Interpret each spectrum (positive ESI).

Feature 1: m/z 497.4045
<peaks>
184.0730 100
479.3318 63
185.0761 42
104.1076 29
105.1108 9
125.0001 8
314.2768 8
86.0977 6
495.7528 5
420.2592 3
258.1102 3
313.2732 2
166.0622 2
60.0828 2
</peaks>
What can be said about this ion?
Low-mass fragments fit 104.1076 C5H14NO+, 86.0977 C5H12N+. Commonly read as 104.1076 (choline), though other structures fit. Eluted at 1.7 min.

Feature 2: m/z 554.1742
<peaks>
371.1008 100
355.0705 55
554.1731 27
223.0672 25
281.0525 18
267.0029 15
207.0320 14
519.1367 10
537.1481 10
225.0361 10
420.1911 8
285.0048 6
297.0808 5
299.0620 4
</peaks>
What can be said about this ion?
Losses from the precursor: NH3 to 537.1481, H2O + NH3 to 519.1367. Eluted at 3.1 min.

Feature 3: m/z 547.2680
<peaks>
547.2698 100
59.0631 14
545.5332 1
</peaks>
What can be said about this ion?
Tentative composition C25H45N2O7P2+. Another ion of the same compound would help confirm this. Eluted at 2.2 min.

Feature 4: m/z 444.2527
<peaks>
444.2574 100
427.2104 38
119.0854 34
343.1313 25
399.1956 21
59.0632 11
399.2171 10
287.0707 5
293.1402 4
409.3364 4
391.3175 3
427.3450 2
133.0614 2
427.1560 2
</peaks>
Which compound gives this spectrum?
Losses from the precursor: C2H7N to 399.1956. Low-mass fragments fit 119.0854 C9H11+. Eluted at 1.0 min.

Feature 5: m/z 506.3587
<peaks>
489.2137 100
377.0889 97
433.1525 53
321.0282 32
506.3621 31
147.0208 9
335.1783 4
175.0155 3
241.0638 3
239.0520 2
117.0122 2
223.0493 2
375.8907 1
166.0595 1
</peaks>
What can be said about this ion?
Tentative composition C26H53NO6P+. Some main peaks are unassigned, so the spectrum may be mixed. Eluted at 2.4 min.

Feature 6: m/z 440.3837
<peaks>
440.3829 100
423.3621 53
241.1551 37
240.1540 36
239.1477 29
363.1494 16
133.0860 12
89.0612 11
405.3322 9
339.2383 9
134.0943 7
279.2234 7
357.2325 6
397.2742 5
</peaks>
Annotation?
Tentative composition C23H52NO6+. What was isolated is the M+2 isotope of that ion. Eluted at 2.3 min.

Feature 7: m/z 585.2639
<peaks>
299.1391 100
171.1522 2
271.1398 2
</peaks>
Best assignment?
Tentative composition C31H38N4NaO6+. (p = 0.51). Eluted at 0.6 min.

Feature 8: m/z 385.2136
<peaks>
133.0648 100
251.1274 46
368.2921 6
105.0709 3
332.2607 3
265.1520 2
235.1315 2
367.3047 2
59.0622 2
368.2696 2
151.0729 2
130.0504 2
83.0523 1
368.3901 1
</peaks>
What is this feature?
Tentative formulas, best first: C19H33N2O4S+ (62% of fragment height). Eluted at 1.0 min.

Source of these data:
Organism or sample type: Homo sapiens
Study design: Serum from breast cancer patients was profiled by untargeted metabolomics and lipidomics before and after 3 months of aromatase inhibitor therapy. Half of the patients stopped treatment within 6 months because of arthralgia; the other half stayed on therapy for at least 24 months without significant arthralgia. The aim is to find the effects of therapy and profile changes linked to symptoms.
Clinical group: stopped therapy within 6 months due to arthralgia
Treatment: aromatase inhibitor therapy
Method: positive mode
Material: serum
Time: 3 months
Title: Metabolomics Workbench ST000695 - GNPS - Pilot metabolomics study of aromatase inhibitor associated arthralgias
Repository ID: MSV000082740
